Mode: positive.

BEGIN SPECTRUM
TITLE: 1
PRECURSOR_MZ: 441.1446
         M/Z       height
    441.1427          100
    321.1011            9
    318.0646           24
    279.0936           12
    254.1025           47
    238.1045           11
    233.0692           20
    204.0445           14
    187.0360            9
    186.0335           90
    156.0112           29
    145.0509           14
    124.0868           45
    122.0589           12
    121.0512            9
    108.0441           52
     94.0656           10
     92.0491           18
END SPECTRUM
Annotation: Likely Cc1cc(C)nc(NS(=O)(=O)c2ccc(NC3OC(CO)C(O)C(O)C3O)cc2)n1 (C18H24N4O7S, [M+H]+). Class: Benzene and substituted derivatives. Eluted at 128 s.
Fragment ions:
- 441.1427 = C18H25N4O7S+ (precursor)
- 318.0646 = C12H16NO7S+ (*S(=O)(=O)c1ccc(NC2OC(CO)C(O)C(O)C2O)cc1)
- 254.1025 = C12H16NO5+ (*c1ccc(NC2OC(CO)C(O)C(O)C2O)cc1)
- 233.0692 = C7H13N4O3S+
- 156.0112 = C6H6NO2S+
- 145.0509 = C7H5N4+
- 124.0868 = C6H10N3+ (*Nc1nc(C)cc(C)n1)
- 122.0589 = C5H6N4+•
- 121.0512 = C5H5N4+
- 108.0441 = C6H6NO+
- 94.0656 = C6H8N+
- 92.0491 = C6H6N+
Ranked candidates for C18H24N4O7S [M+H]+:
- Cc1cc(C)nc(NS(=O)(=O)c2ccc(NC3OC(CO)C(O)C(O)C3O)cc2)n1, p=77%
- none of these, p=23%

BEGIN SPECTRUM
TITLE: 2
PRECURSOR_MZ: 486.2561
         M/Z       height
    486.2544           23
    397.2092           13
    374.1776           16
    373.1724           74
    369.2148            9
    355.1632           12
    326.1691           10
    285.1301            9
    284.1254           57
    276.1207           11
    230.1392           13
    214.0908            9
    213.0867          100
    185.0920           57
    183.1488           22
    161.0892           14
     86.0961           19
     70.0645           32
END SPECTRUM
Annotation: C21H36N5O8+; most likely C21H35N5O8 as [M+H]+. No structure assigned. Class: Polypeptides. Eluted at 133 s.
Fragment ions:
- 486.2544 = C21H36N5O8+ (precursor)
- 397.2092 = C18H29N4O6+ (loss of C3H7NO2)
- 373.1724 = C15H25N4O7+
- 213.0867 = C9H13N2O4+
- 185.0920 = C8H13N2O3+
- 183.1488 = C10H19N2O+
- 86.0961 = C5H12N+
- 70.0645 = C4H8N+

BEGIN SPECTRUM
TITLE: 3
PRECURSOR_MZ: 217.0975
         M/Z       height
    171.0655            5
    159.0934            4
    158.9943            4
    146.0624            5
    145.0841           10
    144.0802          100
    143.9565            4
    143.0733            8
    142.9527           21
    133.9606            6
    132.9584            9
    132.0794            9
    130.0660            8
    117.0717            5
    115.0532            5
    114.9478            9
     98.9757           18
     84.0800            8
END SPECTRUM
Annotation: C12H13N2O2+; most likely C12H12N2O2 as [M+H]+. No structure assigned. This scan alone may not settle the call. Eluted at 134 s.
Fragment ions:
- 144.0802 = C10H10N+ (loss of C2H3NO2)
- 130.0660 = C9H8N+ (loss of C3H5NO2)
- 115.0532 = C9H7+

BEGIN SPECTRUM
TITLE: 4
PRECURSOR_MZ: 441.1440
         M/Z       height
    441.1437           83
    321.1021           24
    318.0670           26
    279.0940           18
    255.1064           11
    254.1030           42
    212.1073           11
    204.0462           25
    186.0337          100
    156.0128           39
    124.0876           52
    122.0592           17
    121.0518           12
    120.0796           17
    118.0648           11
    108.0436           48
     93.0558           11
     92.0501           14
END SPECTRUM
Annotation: Likely Cc1cc(C)nc(NS(=O)(=O)c2ccc(NC3OC(CO)C(O)C(O)C3O)cc2)n1 (C18H24N4O7S, [M+H]+). Class: Benzene and substituted derivatives. Eluted at 137 s.
Fragment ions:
- 441.1437 = C18H25N4O7S+ (precursor)
- 321.1021 = C14H17N4O3S+
- 318.0670 = C15H14N2O4S+•
- 254.1030 = C12H16NO5+ (*c1ccc(NC2OC(CO)C(O)C(O)C2O)cc1)
- 212.1073 = C14H14NO+
- 204.0462 = C9H8N4S+•
- 124.0876 = C6H10N3+ (*Nc1nc(C)cc(C)n1)
- 122.0592 = C7H8NO+
- 118.0648 = C8H8N+
- 108.0436 = C6H6NO+
- 92.0501 = C6H6N+
Ranked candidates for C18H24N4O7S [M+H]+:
- Cc1cc(C)nc(NS(=O)(=O)c2ccc(NC3OC(CO)C(O)C(O)C3O)cc2)n1, p=75%
- none of these, p=25%

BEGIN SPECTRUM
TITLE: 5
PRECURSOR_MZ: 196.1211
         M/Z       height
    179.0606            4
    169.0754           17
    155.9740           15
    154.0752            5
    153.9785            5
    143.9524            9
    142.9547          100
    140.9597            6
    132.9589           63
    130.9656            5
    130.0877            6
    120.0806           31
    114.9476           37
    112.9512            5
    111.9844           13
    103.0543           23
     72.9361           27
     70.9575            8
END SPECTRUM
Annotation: Low-mass fragments fit 120.0806 C8H10N+. Often a marker: 120.0806 (phenylalanine immonium); isomers are possible. Eluted at 137 s.

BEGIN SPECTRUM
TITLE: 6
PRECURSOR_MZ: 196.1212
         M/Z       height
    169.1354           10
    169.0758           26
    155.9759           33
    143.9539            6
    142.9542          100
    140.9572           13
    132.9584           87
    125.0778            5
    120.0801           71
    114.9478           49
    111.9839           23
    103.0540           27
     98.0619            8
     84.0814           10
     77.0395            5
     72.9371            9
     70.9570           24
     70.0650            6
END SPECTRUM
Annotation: Low-mass fragments fit 120.0801 C8H10N+. Often a marker: 120.0801 (phenylalanine immonium); isomers are possible. Eluted at 138 s.

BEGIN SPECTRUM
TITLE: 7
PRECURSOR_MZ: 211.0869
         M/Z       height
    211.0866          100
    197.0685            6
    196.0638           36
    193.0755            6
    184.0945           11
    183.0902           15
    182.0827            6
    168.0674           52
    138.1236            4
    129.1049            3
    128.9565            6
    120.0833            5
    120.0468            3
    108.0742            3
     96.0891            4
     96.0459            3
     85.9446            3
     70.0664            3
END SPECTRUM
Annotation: C13H11N2O+; most likely C13H10N2O as [M+H]+. No structure assigned. This scan alone may not settle the call. Eluted at 140 s.
Fragment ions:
- 211.0866 = C13H11N2O+ (precursor)
- 196.0638 = C12H8N2O+•
- 193.0755 = C13H9N2+ (loss of H2O)
- 168.0674 = C11H8N2+•
Ranked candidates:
- Pyocyanin, C[n+]1c2ccccc2nc2c([O-])cccc21 as [M+H]+, p=35%
- C[n+]1c2ccccc2nc2cc(O)ccc21 as [M]+, p=5%
- none of these, p=60%

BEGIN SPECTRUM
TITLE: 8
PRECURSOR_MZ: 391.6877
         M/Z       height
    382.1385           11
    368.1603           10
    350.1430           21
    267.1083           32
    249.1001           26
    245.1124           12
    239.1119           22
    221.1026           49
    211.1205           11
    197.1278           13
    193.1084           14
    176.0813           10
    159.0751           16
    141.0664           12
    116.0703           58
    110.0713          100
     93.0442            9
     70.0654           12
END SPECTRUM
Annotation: Low-mass fragments fit 116.0703 C5H10NO2+, 110.0713 C5H8N3+, 93.0442 C5H5N2+, 70.0654 C4H8N+. Often a marker: 110.0713 (histidine immonium); isomers are possible. Eluted at 142 s.

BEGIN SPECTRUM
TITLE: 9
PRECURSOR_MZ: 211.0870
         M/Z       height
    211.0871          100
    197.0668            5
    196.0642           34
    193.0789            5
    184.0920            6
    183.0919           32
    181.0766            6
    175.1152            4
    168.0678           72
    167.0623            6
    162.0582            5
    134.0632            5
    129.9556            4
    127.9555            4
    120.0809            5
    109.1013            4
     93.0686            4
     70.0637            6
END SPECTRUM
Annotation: C13H11N2O+; most likely C13H10N2O as [M+H]+. No structure assigned. This scan alone may not settle the call. Eluted at 142 s.
Fragment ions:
- 211.0871 = C13H11N2O+ (precursor)
- 183.0919 = C12H11N2+ (loss of CO)
- 181.0766 = C12H9N2+ (loss of CH2O)
- 168.0678 = C11H8N2+•
Ranked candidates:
- Pyocyanin, C[n+]1c2ccccc2nc2c([O-])cccc21 as [M+H]+, p=35%
- C[n+]1c2ccccc2nc2cc(O)ccc21 as [M]+, p=5%
- none of these, p=60%

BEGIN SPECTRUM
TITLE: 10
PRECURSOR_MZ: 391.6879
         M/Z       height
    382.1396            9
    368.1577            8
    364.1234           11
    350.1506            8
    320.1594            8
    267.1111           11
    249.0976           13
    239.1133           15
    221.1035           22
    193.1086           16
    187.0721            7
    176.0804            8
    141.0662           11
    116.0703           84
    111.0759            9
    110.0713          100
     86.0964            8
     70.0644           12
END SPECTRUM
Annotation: Low-mass fragments fit 141.0662 C6H9N2O2+, 116.0703 C5H10NO2+, 110.0713 C5H8N3+, 86.0964 C5H12N+, 70.0644 C4H8N+. Often a marker: 110.0713 (histidine immonium); isomers are possible. Eluted at 145 s.

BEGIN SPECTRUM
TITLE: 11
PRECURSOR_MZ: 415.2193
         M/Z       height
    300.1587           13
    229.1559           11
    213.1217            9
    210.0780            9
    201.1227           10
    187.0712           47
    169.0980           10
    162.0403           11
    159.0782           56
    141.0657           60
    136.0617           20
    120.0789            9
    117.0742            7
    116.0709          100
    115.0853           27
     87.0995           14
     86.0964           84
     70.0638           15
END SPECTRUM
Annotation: Best ion formula, uncertain: C18H31N4O7+. Eluted at 145 s.
Fragment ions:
- 300.1587 = C16H20N4O2+•
- 201.1227 = C9H17N2O3+
- 187.0712 = C7H11N2O4+
- 169.0980 = C8H13N2O2+
- 162.0403 = C5H8NO5+
- 159.0782 = C9H9N3+•
- 141.0657 = C6H9N2O2+
- 116.0709 = C5H10NO2+
- 86.0964 = C5H12N+

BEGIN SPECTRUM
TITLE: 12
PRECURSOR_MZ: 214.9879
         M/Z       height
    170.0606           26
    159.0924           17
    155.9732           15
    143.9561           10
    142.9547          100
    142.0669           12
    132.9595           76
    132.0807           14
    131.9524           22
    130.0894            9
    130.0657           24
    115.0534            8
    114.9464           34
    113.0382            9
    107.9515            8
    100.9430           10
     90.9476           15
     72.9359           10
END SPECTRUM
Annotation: Reads as inorganic or metal-containing ion. Eluted at 145 s.

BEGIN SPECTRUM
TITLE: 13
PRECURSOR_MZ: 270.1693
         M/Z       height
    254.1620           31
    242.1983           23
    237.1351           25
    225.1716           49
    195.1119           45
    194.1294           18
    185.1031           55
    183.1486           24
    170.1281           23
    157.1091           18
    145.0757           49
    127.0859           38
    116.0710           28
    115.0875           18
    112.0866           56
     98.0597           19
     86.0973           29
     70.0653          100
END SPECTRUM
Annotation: Low-mass fragments fit 145.0757 C9H9N2+, 116.0710 C5H10NO2+, 112.0866 C5H10N3+, 70.0653 C4H8N+. Often a marker: 70.0653 (proline immonium); isomers are possible. Eluted at 146 s.

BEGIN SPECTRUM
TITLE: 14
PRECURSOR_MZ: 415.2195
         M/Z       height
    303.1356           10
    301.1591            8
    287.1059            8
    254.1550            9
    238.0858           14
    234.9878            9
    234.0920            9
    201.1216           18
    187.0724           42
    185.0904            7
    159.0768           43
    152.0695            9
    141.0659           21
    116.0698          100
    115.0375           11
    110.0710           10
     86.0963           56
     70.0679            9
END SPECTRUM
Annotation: C18H31N4O7+; most likely C18H30N4O7 as [M+H]+. No structure assigned. This scan alone may not settle the call. Eluted at 147 s.
Fragment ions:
- 254.1550 = C17H20NO+
- 238.0858 = C15H12NO2+
- 159.0768 = C6H11N2O3+
- 141.0659 = C6H9N2O2+
- 116.0698 = C5H10NO2+
- 110.0710 = C5H8N3+
- 86.0963 = C5H12N+

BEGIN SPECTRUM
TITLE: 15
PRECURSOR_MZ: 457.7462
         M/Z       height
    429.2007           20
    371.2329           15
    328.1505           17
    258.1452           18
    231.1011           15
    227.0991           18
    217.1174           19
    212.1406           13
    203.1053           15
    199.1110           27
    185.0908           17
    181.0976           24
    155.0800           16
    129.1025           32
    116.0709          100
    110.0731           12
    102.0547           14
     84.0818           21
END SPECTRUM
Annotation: Low-mass fragments fit 129.1025 C6H13N2O+, 116.0709 C5H10NO2+, 102.0547 C4H8NO2+. Eluted at 147 s.

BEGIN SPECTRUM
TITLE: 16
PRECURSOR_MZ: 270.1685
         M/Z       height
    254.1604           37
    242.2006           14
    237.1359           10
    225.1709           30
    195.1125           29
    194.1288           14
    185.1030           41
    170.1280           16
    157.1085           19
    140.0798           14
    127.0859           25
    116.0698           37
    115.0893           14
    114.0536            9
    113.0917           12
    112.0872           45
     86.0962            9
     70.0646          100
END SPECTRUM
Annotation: Low-mass fragments fit 157.1085 C6H13N4O+, 86.0962 C5H12N+, 70.0646 C4H8N+. Often a marker: 70.0646 (proline immonium); isomers are possible. Eluted at 148 s.

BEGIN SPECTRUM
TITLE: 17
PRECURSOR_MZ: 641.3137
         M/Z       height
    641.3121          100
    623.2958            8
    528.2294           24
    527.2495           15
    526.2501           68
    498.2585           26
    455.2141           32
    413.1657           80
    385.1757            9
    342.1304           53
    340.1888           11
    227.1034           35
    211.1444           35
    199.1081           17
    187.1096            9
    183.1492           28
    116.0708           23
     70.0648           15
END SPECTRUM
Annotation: C28H45N6O11+; most likely C28H44N6O11 as [M+H]+. No structure assigned. Eluted at 149 s.
Fragment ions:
- 641.3121 = C28H45N6O11+ (precursor)
- 528.2294 = C22H34N5O10+
- 526.2501 = C23H36N5O9+
- 498.2585 = C27H36N3O6+
- 455.2141 = C20H31N4O8+
- 413.1657 = C17H25N4O8+
- 385.1757 = C21H25N2O5+
- 342.1304 = C14H20N3O7+
- 211.1444 = C11H19N2O2+
- 199.1081 = C9H15N2O3+
- 187.1096 = C11H13N3+•
- 183.1492 = C10H19N2O+
- 116.0708 = C5H10NO2+
- 70.0648 = C4H8N+
Ranked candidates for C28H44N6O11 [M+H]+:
- CCC(C)C(N)C(=O)N1CCCC1C(=O)NC(CCC(=O)O)C(=O)NC(CC(=O)O)C(=O)NC(C)C(=O)N1CCCC1C(=O)O (in silico), p=12%
- none of these, p=88%

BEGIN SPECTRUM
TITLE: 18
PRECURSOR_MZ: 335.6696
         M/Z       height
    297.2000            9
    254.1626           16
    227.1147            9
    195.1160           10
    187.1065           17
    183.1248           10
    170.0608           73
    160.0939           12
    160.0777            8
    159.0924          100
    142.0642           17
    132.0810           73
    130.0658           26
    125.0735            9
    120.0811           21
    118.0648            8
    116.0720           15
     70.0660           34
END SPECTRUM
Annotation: Low-mass fragments fit 132.0810 C9H10N+, 130.0658 C9H8N+, 120.0811 C8H10N+, 118.0648 C8H8N+. Often a marker: 130.0658 (indole methylene), 120.0811 (phenylalanine immonium); isomers are possible. Eluted at 152 s.

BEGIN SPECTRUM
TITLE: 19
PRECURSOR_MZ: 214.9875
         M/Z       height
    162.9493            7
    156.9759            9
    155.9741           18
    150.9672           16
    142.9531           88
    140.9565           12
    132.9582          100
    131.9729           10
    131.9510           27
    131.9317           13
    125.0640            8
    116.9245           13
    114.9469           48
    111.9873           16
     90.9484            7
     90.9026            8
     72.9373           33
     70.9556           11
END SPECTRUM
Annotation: Reads as inorganic or metal-containing ion. Eluted at 153 s.

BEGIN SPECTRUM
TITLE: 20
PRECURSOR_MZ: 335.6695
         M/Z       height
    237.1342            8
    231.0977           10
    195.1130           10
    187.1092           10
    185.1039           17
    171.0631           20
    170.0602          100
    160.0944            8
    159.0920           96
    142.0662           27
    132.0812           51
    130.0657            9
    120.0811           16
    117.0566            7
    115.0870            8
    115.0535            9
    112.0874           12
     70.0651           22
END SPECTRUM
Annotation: Low-mass fragments fit 132.0812 C9H10N+, 130.0657 C9H8N+, 120.0811 C8H10N+, 115.0870 C5H11N2O+, 115.0535 C9H7+, 70.0651 C4H8N+. Often a marker: 120.0811 (phenylalanine immonium), 70.0651 (proline immonium); isomers are possible. Eluted at 155 s.

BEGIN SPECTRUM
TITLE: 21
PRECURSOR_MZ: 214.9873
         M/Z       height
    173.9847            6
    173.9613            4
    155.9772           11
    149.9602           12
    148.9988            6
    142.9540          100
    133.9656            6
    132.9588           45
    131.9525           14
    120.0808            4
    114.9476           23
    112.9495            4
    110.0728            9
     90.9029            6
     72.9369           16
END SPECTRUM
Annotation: Reads as inorganic or metal-containing ion. Eluted at 155 s.

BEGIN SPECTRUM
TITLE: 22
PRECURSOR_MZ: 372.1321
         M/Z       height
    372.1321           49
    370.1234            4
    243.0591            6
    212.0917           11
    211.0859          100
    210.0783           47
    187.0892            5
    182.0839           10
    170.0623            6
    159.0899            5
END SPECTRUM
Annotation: Best ion formula, uncertain: C20H17F3N3O+. Eluted at 155 s.
Fragment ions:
- 372.1321 = C20H17F3N3O+ (precursor)
- 211.0859 = C13H11N2O+
- 210.0783 = C13H10N2O+•
- 182.0839 = C12H10N2+•
Ranked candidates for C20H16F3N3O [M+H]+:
- O=C(Nc1cccc(C(F)(F)F)c1)c1ccccc1NCc1ccncc1, p=40%
- none of these, p=60%

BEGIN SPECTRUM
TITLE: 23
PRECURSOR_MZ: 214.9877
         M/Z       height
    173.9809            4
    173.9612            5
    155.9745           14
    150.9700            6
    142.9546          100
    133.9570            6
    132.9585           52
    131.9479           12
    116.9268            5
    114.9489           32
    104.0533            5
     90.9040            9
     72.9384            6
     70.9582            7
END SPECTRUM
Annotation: Reads as inorganic or metal-containing ion. Eluted at 156 s.

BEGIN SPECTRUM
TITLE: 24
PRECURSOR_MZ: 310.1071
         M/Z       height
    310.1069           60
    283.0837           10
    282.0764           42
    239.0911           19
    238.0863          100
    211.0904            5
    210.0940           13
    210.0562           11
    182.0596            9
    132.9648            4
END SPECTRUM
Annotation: C18H16NO4+; most likely C18H15NO4 as [M+H]+. No structure assigned. This scan alone may not settle the call. Eluted at 160 s.
Fragment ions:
- 310.1069 = C18H16NO4+ (precursor)
- 282.0764 = C16H12NO4+ (loss of C2H4)
- 238.0863 = C15H12NO2+ (loss of C3H4O2)
- 182.0596 = C12H8NO+

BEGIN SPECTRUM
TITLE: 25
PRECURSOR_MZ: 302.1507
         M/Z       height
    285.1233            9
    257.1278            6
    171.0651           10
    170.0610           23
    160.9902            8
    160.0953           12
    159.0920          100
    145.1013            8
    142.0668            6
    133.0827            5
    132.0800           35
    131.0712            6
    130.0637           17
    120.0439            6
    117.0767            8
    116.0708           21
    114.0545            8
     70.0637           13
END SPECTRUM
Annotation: Tentatively trp-pro, NC(Cc1c[nH]c2ccccc12)C(=O)N1CCCC1C(=O)O or a related isomer (C16H19N3O3, [M+H]+). This scan alone may not settle the call. Eluted at 160 s.
Fragment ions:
- 285.1233 = C16H17N2O3+ (loss of NH3)
- 257.1278 = C15H17N2O2+ (loss of CH3NO)
- 170.0610 = C11H8NO+
- 159.0920 = C10H11N2+
- 145.1013 = C11H13+
- 132.0800 = C9H10N+
- 120.0439 = C7H6NO+
- 116.0708 = C5H10NO2+
- 114.0545 = C5H8NO2+
Ranked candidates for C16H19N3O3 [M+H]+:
- trp-pro, NC(Cc1c[nH]c2ccccc12)C(=O)N1CCCC1C(=O)O, p=35%
- NC(Cc1cc2ccccc2[nH]1)C(=O)N1CCCC1C(=O)O, p=3%
- none of these, p=62%

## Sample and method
Species: Pseudomonas aeruginosa
Acquired on: impact
Setting: static 24-well plate, 37 C
Strain: PAO1
Medium: Winstanley artificial sputum medium
Time: 72 h
Porcine gastric mucin % w/v: 0.5
Study: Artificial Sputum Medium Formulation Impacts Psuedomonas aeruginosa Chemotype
